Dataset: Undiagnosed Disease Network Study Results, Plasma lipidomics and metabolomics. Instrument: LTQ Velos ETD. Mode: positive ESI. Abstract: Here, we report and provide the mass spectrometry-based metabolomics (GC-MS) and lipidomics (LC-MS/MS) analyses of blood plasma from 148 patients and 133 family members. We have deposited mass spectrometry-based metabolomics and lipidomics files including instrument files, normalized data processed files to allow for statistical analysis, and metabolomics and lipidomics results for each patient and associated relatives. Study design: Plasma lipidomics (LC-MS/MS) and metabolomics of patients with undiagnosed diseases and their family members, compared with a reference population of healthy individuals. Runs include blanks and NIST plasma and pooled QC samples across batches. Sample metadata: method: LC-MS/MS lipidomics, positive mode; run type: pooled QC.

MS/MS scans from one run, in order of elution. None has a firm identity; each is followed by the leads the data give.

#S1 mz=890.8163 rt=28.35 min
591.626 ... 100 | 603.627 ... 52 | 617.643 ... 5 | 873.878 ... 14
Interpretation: Composition C56H108NO6+; not identified further. A better scan would help confirm this.

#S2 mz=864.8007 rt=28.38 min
563.665 ... 8 | 565.598 ... 100 | 577.592 ... 61 = C39H77O2+ | 591.608 ... 81 = C40H79O2+ | 605.628 ... 5 | 847.861 ... 13
Interpretation: Composition C54H106NO6+; not identified further. Likely class: Glycerolipids. A better scan would help confirm this. Confidence 0.98.

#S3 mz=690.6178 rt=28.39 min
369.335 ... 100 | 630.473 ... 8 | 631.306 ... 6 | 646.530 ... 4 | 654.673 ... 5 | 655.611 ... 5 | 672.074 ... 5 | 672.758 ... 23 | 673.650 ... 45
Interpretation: Best ion formula, uncertain: C47H80NO2+. A better scan would help confirm this. Much of the strong signal is not assigned to this ion.

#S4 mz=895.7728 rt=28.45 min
591.666 ... 9 | 599.653 ... 15 = C43H83+ | 603.699 ... 5 | 611.673 ... 9 | 613.661 ... 100 | 614.621 ... 9 | 625.661 ... 57 | 626.609 ... 4 | 627.675 ... 6 | 639.679 ... 19
Interpretation: C56H104NaO6+; most likely C56H104O6 as [M+Na]+. No structure assigned. A better scan would help confirm this. Confidence 0.92.

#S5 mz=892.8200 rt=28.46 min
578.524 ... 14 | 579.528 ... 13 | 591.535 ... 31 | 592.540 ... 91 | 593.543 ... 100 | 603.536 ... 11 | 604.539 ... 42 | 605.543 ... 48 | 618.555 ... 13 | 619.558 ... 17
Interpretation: Composition C56H108NO6+; not identified further. The selected precursor is its M+2 isotope peak.

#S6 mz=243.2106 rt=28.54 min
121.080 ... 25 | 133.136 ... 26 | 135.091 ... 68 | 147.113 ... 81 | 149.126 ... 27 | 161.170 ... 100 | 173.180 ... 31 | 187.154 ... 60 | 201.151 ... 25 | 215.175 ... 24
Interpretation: Composition C18H27+; not identified further. A better scan would help confirm this. Much of the strong signal is not assigned to this ion.

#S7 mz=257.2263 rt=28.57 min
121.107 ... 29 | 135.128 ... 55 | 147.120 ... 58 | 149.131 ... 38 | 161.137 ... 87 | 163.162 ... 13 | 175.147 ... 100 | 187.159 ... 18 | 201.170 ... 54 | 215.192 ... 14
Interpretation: Composition C19H29+; not identified further. A better scan would help confirm this. Much of the strong signal is not assigned to this ion.

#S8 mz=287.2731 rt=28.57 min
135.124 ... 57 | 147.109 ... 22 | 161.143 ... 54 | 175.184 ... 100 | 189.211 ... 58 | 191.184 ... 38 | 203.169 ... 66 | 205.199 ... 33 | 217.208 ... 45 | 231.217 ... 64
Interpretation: Composition C21H35+; not identified further. A better scan would help confirm this. Much of the strong signal is not assigned to this ion.
